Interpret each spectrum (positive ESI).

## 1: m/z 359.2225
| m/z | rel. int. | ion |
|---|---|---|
| 131.086 | 4 |  |
| 143.089 | 5 |  |
| 171.119 | 3 |  |
| 173.098 | 3 |  |
| 173.131 | 5 | C13H17+ |
| 209.130 | 7 | C16H17+ |
| 227.147 | 3 |  |
| 249.164 | 9 | C19H21+ |
| 267.175 | 14 | C19H23O+ |
| 268.175 | 4 |  |
| 285.098 | 4 |  |
| 285.184 | 100 | C19H25O2+ |
| 286.137 | 3 |  |
| 286.188 | 13 |  |
Annotation?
C22H31O4+; most likely C22H30O4 as [M+H]+. No structure assigned. Estimated probability 0.79. It comes off at 4.4 min.
Structure candidates for C22H30O4 [M+H]+, most likely first: 3,11-dioxoandrost-4-en-17-yl propionate, CCC(=O)OC1CCC2C3CCC4=CC(=O)CCC4(C)C3C(=O)CC12C (0.34); CCC(=O)OC1CC2C3CCC(=O)C3(C)CCC2C2(C)CCC(=O)C=C12 (0.03); not listed (0.63)

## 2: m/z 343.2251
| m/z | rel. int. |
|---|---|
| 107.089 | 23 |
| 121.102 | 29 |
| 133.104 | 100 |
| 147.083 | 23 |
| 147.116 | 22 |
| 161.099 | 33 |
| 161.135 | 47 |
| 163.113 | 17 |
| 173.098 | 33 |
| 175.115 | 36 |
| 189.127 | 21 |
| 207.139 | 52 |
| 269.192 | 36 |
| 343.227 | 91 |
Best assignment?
By mass alone: 121.102 C9H13+. It comes off at 5.4 min.

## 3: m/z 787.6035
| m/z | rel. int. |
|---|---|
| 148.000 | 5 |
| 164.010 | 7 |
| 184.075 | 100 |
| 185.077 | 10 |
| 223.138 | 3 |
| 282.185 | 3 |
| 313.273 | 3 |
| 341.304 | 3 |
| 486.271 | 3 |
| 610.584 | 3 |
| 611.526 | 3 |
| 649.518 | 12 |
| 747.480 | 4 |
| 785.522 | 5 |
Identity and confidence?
Best ion formula, uncertain: C44H85NO8P+. Class: Glycerophospholipids. The selected precursor is its M+1 isotope peak. Estimated probability 0.89. It comes off at 9.1 min.

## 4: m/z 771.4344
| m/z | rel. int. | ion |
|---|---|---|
| 146.001 | 5 |  |
| 158.956 | 8 |  |
| 226.915 | 5 |  |
| 226.953 | 39 |  |
| 294.940 | 11 | C9H5KO7P+ |
| 567.333 | 6 |  |
| 567.469 | 100 |  |
| 568.409 | 11 |  |
| 568.474 | 39 |  |
| 569.323 | 4 |  |
| 569.394 | 5 |  |
| 569.473 | 13 |  |
| 704.450 | 4 |  |
| 767.659 | 5 |  |
Best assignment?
Best ion formula, uncertain: C40H70KNaO8P+. This ion alone may not settle the call. Estimated probability 0.70. It comes off at 10.0 min.

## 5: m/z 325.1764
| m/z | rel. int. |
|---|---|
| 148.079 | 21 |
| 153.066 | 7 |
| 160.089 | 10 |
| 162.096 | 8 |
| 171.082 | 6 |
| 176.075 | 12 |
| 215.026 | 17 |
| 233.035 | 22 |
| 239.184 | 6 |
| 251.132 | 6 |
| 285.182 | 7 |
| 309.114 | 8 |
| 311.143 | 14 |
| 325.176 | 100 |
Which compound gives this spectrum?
Unassigned. It comes off at 4.3 min.

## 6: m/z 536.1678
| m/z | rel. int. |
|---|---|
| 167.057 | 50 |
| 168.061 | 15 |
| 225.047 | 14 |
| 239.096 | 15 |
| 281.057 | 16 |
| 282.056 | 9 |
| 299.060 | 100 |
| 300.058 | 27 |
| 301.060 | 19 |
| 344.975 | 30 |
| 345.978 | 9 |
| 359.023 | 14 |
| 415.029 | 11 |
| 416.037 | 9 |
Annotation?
Reads as siloxane background ion. Estimated probability 0.95. It comes off at 9.3 min.

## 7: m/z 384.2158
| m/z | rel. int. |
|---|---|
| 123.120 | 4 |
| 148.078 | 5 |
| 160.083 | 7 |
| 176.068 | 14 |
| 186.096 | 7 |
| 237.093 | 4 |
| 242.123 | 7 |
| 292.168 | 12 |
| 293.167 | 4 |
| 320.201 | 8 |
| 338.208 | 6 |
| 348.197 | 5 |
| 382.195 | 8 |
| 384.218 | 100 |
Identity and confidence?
Mass differences fit 2 H2O to 348.197, CH2O2 + H2O to 320.201. It comes off at 4.8 min.

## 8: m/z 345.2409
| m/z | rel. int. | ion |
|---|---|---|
| 133.104 | 37 |  |
| 159.121 | 36 |  |
| 187.150 | 35 |  |
| 189.165 | 34 | C14H21+ |
| 199.150 | 34 |  |
| 229.163 | 61 |  |
| 229.195 | 100 | C17H25+ |
| 239.180 | 41 | C18H23+ |
| 253.192 | 52 |  |
| 257.190 | 84 | C18H25O+ |
| 281.224 | 77 |  |
| 299.235 | 87 | C19H32NaO+ |
| 309.222 | 57 |  |
| 327.227 | 93 | C20H32NaO2+ |
Annotation?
Best ion formula, uncertain: C20H34NaO3+. This ion alone may not settle the call. Estimated probability 0.72. It comes off at 4.9 min.

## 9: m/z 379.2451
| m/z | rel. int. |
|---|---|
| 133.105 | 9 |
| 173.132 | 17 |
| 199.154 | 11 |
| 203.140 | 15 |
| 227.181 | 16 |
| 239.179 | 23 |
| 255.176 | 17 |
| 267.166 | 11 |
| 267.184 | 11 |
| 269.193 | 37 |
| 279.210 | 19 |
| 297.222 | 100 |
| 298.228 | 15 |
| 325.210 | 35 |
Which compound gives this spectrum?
Best ion formula, uncertain: C22H35O5+. This ion alone may not settle the call. It comes off at 4.7 min.

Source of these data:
Source given for the study: animalia
Mass spectrometer: maXis
Preparation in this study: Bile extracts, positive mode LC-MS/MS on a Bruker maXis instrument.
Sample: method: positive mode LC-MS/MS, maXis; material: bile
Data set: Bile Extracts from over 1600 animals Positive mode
